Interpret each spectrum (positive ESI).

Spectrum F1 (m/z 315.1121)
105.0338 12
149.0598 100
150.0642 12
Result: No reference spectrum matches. Tentative formulas, best first: C12H19N4O4S+ 0.14. Retention time: 4.5 min.

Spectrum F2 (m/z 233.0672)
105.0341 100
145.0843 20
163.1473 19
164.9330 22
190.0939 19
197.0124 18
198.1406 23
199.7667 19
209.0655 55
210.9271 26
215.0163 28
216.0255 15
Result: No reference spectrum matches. Tentative formulas, best first: C10H9N4O3+ 0.08. Retention time: 4.8 min.

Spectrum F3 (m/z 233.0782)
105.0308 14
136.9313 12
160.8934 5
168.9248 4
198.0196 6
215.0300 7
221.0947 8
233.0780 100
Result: Tentative composition C11H14NaO4+. Retention time: 6.1 min.

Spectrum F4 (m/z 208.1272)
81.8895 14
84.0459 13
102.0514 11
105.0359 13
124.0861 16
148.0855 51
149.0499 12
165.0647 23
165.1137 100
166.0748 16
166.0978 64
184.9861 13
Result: Likely formula C10H14N4O ([M+H]+, ion C10H15N4O+). What was isolated is the M+1 isotope of that ion. Estimated probability 0.75. Retention time: 6.6 min.

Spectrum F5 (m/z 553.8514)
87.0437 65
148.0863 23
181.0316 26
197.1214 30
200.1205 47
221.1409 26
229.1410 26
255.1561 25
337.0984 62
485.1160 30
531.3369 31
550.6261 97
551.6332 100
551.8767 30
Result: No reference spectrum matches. Formula: undetermined. Fragments with one fitting formula: 148.0863 C8H10N3+, 87.0437 C4H7O2+. Retention time: 7.7 min.

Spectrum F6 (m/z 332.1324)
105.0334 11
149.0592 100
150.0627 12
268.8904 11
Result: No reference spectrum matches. Tentative formulas, best first: C14H22NO8+ 0.11. Retention time: 11.6 min.

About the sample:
Mass spectrometer: maXis
Study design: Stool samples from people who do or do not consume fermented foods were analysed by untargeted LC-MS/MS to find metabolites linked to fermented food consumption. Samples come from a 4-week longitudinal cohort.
Sample: run type: blank
Data set: Danone fermentation study
Tags: fecal, fermentation, fermented foods
